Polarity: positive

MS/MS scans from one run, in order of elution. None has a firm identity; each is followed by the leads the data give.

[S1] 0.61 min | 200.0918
main peaks (>10%): 100.0757 [C5H10NO+ loss of C4H4O3], 110.0238 [C5H4NO2+ loss of C4H10O2], 128.9508, 154.0136, 154.0864 [C8H12NO2+ loss of CH2O2], 164.0343, 182.0451, 182.0811 [C9H12NO3+ loss of H2O], 183.0483, 200.0931 [precursor]. other peaks (<10%): 70.0655 [C4H8N+ loss of C5H6O4], 73.0287 [C3H5O2+ loss of C6H9NO2], 84.0446 [C4H6NO+ loss of C5H8O3], 86.0965 [C5H12N+ loss of C4H2O4], 110.0599 [C6H8NO+ loss of C3H6O3], 112.0756 [C6H10NO+ loss of C3H4O3], 126.0912 [C7H12NO+ loss of C2H2O3], 128.0343 [C5H6NO3+ loss of C4H8O], 136.0390 [C7H6NO2+ loss of C2H8O2], 136.0758 [C8H10NO+ loss of CH2O2 + H2O], 140.0468, 140.0711 [C7H10NO2+ loss of C2H4O2], 140.1071, 146.9614, 153.1025, 155.0817, 163.0870, 181.0970.
-> C9H14NO4+; most likely C9H13NO4 as [M+H]+. No structure assigned. (p = 0.77)

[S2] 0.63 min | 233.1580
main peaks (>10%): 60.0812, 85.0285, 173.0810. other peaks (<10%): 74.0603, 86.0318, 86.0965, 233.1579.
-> The ion is C11H22NO4+. Likely class: Fatty Acyls. The selected precursor is its M+1 isotope peak. (p = 0.98)

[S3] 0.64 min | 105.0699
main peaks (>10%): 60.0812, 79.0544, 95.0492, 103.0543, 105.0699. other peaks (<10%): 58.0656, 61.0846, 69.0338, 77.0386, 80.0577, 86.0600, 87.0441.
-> The ion is C8H9+.

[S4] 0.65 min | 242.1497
main peaks (>10%): 69.0701 [C5H9+ loss of C6H11N3O3], 70.0655 [C4H8N+ loss of C7H12N2O3], 74.0714, 83.0493 [C5H7O+ loss of C6H13N3O2], 83.0605 [C4H7N2+ loss of C7H13NO3], 84.0445 [C4H6NO+ loss of C7H14N2O2], 84.0809 [C5H10N+ loss of C6H10N2O3], 86.0965 [C5H12N+ loss of C6H8N2O3], 97.0648 [C6H9O+ loss of C5H11N3O2], 111.0441 [C6H7O2+ loss of C5H13N3O], 111.0804 [C7H11O+ loss of C4H9N3O2], 114.0662 [C4H8N3O+ loss of C7H12O2], 115.0502 [C4H7N2O2+ loss of C7H13NO], 129.1015 [C6H13N2O+ loss of C5H7NO2], 132.0768 [C4H10N3O2+ loss of C7H10O], 140.0707 [C7H10NO2+ loss of C4H10N2O], 141.1024 [C7H13N2O+ loss of C4H7NO2], 162.0552, 164.1188 [C9H14N3+ loss of C2H6O3], 178.0863 [C10H12NO2+ loss of CH8N2O], 182.0805 [C9H12NO3+ loss of C2H8N2], 192.1131 [C10H14N3O+ loss of CH6O2], 197.1289 [C10H17N2O2+ loss of CH3NO], 197.1646, 210.1237 [C10H16N3O2+ loss of CH4O], 224.0912, 225.1599, 242.1485 [precursor].
-> Ion formula probably C11H20N3O3+. Another ion of the same compound would help confirm this. (p = 0.63)

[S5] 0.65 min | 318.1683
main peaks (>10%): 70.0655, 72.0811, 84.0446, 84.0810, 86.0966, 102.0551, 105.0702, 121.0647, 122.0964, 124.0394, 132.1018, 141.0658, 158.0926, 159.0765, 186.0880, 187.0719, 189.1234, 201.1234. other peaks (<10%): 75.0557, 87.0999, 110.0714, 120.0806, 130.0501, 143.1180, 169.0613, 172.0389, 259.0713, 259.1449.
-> Low-mass fragments fit 143.1180 C7H15N2O+, 141.0658 C6H9N2O2+, 130.0501 C5H8NO3+, 124.0394 C6H6NO2+, 122.0964 C8H12N+, 120.0806 C8H10N+, 105.0702 C8H9+, 102.0551 C4H8NO2+, 86.0966 C5H12N+, 84.0810 C5H10N+, 84.0446 C4H6NO+, 75.0557 C2H7N2O+, 72.0811 C4H10N+, 70.0655 C4H8N+. Formula: undetermined. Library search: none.

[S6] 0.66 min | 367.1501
main peaks (>10%): 85.0285 [C4H5O2+], 130.0652 [C9H8N+], 132.0809 [C9H10N+], 140.0709 [C7H10NO2+], 144.0657 [C6H10NO3+], 144.0808 [C10H10N+], 146.0600 [C9H8NO+], 156.0809 [C11H10N+], 162.0774, 168.0807 [C12H10N+ loss of C5H13NO7], 170.0602 [C11H8NO+ loss of C6H15NO6], 183.0919 [C12H11N2+ loss of C5H12O7], 188.0707 [C11H10NO2+ loss of C6H13NO5], 191.0485, 202.0865 [C12H12NO2+ loss of C5H11NO5], 218.0657 [C8H12NO6+ loss of C9H11NO], 229.0972 [C13H13N2O2+ loss of C4H10O5], 230.0808 [C13H12NO3+ loss of C4H11NO4], 252.0726, 258.1124 [C15H16NO3+ loss of C2H7NO4], 271.1078 [C15H15N2O3+ loss of C2H8O4], 276.1226 [C15H18NO4+ loss of C2H5NO3], 331.1285 [C17H19N2O5+ loss of 2 H2O], 332.1122 [C17H18NO6+ loss of H2O + NH3], 349.1396 [C17H21N2O6+ loss of H2O], 367.1512 [precursor]. other peaks (<10%): 234.0617 [C8H12NO7+ loss of C9H11N], 303.1336 [C16H19N2O4+ loss of CH2O2 + H2O].
-> [M+H]+ of C17H22N2O7; probably 1-beta-D-Glucopyranosyl-L-tryptophan, NC(Cc1cn(C2OC(CO)C(O)C(O)C2O)c2ccccc12)C(=O)O or a near isomer. (p = 0.83).
Candidates for C17H22N2O7 [M+H]+, with the chance of each: 0.30 Tryptophan 2-C-mannoside, NC(Cc1c(C2OC(CO)C(O)C(O)C2O)[nH]c2ccccc12)C(=O)O; 0.22 1-beta-D-Glucopyranosyl-L-tryptophan, NC(Cc1cn(C2OC(CO)C(O)C(O)C2O)c2ccccc12)C(=O)O; 0.03 O=C(O)C1Cc2c([nH]c3ccccc23)C(C(O)C(O)C(O)C(O)CO)N1; 0.45 not listed

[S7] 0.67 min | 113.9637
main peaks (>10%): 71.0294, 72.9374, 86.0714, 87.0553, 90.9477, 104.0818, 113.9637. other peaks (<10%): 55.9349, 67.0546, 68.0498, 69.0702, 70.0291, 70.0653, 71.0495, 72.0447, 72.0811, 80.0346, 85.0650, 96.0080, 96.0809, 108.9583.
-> Likely iron adduct ion: FeC2H4NO+. (p = 0.97)

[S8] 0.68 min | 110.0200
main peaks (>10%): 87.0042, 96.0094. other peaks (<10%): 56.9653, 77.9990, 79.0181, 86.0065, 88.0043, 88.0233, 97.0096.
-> Likely magnesium adduct ion: MgC2H4N3O+. This scan alone may not settle the call. (p = 0.90)

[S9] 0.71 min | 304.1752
main peaks (>10%): 86.0965 [C5H12N+], 98.0601 [C5H8NO+], 159.1129 [C7H15N2O2+ loss of C8H7N3], 217.1339 [C13H17N2O+ loss of C2H5N3O], 245.1284 [C14H17N2O2+ loss of CH5N3], 287.1505 [C15H19N4O2+ loss of NH3], 304.1764 [precursor]. other peaks (<10%): 60.0561, 70.0657 [C4H8N+], 72.0811 [C4H10N+], 91.0543, 120.0809 [C8H10N+ loss of C7H12N4O2], 127.0502, 132.1021 [C6H14NO2+ loss of C9H8N4], 137.0596, 143.1178, 145.0608, 173.1286 [C8H17N2O2+ loss of C7H5N3], 175.0865, 178.1463, 185.0918, 187.1077, 200.1073 [C13H14NO+ loss of C2H8N4O], 201.0068, 216.1489, 240.1345, 244.1445 [C14H18N3O+ loss of CH4N2O], 246.1317.
-> [M+H]+ of C15H21N5O2; probably N=C(N)NCCCC1NC(=O)C(Cc2ccccc2)NC1=O or a near isomer. Likely class: Carboxylic acids and derivatives. (p = 0.73).
Candidates for C15H21N5O2 [M+H]+, with the chance of each: 0.73 N=C(N)NCCCC1NC(=O)C(Cc2ccccc2)NC1=O; 0.27 not listed

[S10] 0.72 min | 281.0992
main peaks (>10%): 120.0657 [C4H10NO3+ loss of C6H3N5O], 136.0619 [C5H6N5+ loss of C5H7NO4], 162.0412 [C6H4N5O+ loss of C4H9NO3]. other peaks (<10%): 72.0811, 74.0604, 87.0442 [C4H7O2+ loss of C6H6N6O2], 114.0662, 120.0808, 134.0599, 150.0778 [C6H8N5+ loss of C4H5NO4], 175.0863, 177.1030, 195.1126, 200.0708, 235.1438, 281.0996 [precursor].
-> [M+H]+ of C10H12N6O4; best candidate, uncertain: 3-hydroxy-2-(7H-purin-6-ylcarbamoylamino)butanoic acid, CC(O)C(NC(=O)Nc1ncnc2nc[nH]c12)C(=O)O. (p = 0.68).
Candidates for C10H12N6O4 [M+H]+, with the chance of each: 0.68 3-hydroxy-2-(7H-purin-6-ylcarbamoylamino)butanoic acid, CC(O)C(NC(=O)Nc1ncnc2nc[nH]c12)C(=O)O; 0.32 not listed

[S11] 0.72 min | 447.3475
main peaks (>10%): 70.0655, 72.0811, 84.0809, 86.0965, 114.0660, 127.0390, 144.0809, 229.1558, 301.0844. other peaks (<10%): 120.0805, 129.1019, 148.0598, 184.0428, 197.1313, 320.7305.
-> Low-mass fragments fit 144.0809 C10H10N+, 120.0805 C8H10N+, 114.0660 C4H8N3O+, 86.0965 C5H12N+, 84.0809 C5H10N+, 72.0811 C4H10N+, 70.0655 C4H8N+. Formula: undetermined. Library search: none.

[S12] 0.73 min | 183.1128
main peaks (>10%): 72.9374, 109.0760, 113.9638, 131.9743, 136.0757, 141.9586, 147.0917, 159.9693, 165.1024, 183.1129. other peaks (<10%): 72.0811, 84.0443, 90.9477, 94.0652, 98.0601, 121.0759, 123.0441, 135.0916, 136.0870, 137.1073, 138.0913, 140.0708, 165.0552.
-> The ion is C9H15N2O2+. Much of the strong signal is not assigned to this ion.

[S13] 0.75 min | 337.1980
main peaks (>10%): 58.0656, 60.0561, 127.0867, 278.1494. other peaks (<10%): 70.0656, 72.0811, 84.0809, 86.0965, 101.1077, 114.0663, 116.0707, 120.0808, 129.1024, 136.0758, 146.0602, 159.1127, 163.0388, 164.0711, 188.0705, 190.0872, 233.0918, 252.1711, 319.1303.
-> Low-mass fragments fit 127.0867 C6H11N2O+, 120.0808 C8H10N+, 116.0707 C5H10NO2+, 84.0809 C5H10N+, 70.0656 C4H8N+, 58.0656 C3H8N+. Tentative formulas, best first: C15H25N6O3+ (score 0.17, explains 100%). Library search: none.

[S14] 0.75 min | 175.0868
main peaks (>10%): 60.0561, 70.0654 [C4H8N+ loss of C6H3NO], 86.0600 [C4H8NO+ loss of C6H3N], 87.0441, 116.0706, 118.0651 [C8H8N+ loss of C2H3NO], 125.0024, 130.0652 [C9H8N+ loss of CH3NO], 148.1121, 157.0762 [C10H9N2+ loss of H2O], 158.0602 [C10H8NO+ loss of NH3], 175.0863 [precursor]. other peaks (<10%): 72.0811, 86.0965, 88.1121, 95.0605 [C5H7N2+ loss of C5H4O], 106.9920, 112.0761, 119.0686, 128.1434, 130.0862, 130.0975, 144.0806, 149.1159, 158.0810, 158.0931.
-> [M+H]+ of C10H10N2O; best candidate, uncertain: 2-amino-1-(1H-indol-3-yl)ethanone, NCC(=O)c1c[nH]c2ccccc12. (p = 0.63).
Candidates for C10H10N2O [M+H]+, with the chance of each: 0.63 2-amino-1-(1H-indol-3-yl)ethanone, NCC(=O)c1c[nH]c2ccccc12; 0.37 not listed

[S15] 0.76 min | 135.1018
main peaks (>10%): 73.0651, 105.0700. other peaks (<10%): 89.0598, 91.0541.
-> The ion is C6H15O3+. Much of the strong signal is not assigned to this ion.

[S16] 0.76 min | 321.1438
main peaks (>10%): 70.0655 [C4H8N+], 72.0812 [C4H10N+], 74.0602 [C3H8NO+], 86.0965 [C5H12N+], 116.0708 [C5H10NO2+], 127.0393 [C6H7O3+ loss of C10H14N2O2], 130.0653 [C9H8N+ loss of C7H13NO5], 132.0809 [C9H10N+ loss of C7H11NO5], 144.0809 [C10H10N+ loss of C6H11NO5], 159.0921 [C10H11N2+ loss of C6H10O5], 161.0921 [C6H13N2O3+ loss of C10H8O2], 162.0761 [C6H12NO4+ loss of C10H9NO], 171.0918 [C11H11N2+ loss of C5H10O5], 177.0548 [C10H9O3+ loss of C6H12N2O2], 183.0914 [C12H11N2+ loss of C4H10O5], 189.0873 [C7H13N2O4+ loss of C9H8O], 303.1336 [C16H19N2O4+ loss of H2O], 321.1448 [precursor]. other peaks (<10%): 85.0286 [C4H5O2+], 87.0442 [C4H7O2+], 98.0601 [C5H8NO+], 114.0663, 143.0814 [C6H11N2O2+ loss of C10H10O3], 144.0653 [C6H10NO3+ loss of C10H11NO2], 158.0840, 173.1297, 285.1229 [C16H17N2O3+ loss of 2 H2O], 304.1373.
-> Ion formula probably C16H21N2O5+. This scan alone may not settle the call. (p = 0.72)

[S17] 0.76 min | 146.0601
main peaks (>10%): 86.0965, 118.0651 [C8H8N+ loss of CO], 146.0601 [precursor]. other peaks (<10%): 72.0811, 91.0543 [C7H7+ loss of C2HNO], 119.0493 [C8H7O+ loss of HCN], 119.0684, 122.0192.
-> The ion is C9H8NO+. This scan alone may not settle the call. (p = 0.98)

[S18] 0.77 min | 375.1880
main peaks (>10%): 70.0655 [C4H8N+], 72.0812 [C4H10N+], 84.0447 [C4H6NO+], 84.0810 [C5H10N+], 86.0965 [C5H12N+], 102.0550 [C4H8NO2+], 114.0663 [C4H8N3O+], 127.0391 [C6H7O3+], 132.1023 [C6H14NO2+], 146.0602 [C9H8NO+], 147.0441 [C9H7O2+], 148.0475, 152.0706 [C8H10NO2+], 153.0653 [C7H9N2O2+], 154.0869 [C8H12NO2+], 170.0808 [C8H12NO3+], 171.0753, 188.0707 [C11H10NO2+ loss of C4H17N3O5], 205.0974 [C11H13N2O2+ loss of C4H14N2O5], 214.1078 [C10H16NO4+ loss of C5H11N3O3]. other peaks (<10%): 119.0491 [C8H7O+], 129.1022 [C6H13N2O+], 159.0920 [C10H11N2+], 166.0870 [C9H12NO2+], 172.0976 [C8H14NO3+], 181.0612 [C8H9N2O3+ loss of C7H18N2O4], 213.1256, 375.1931.
-> Ion formula probably C15H27N4O7+. This scan alone may not settle the call. (p = 0.73)

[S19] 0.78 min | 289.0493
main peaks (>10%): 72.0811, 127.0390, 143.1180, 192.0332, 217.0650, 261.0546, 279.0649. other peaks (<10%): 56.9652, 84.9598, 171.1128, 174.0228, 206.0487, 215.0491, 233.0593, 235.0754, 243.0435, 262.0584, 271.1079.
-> Neutral losses: CO to 261.0546. Low-mass fragments fit 72.0811 C4H10N+. Formula: undetermined. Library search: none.
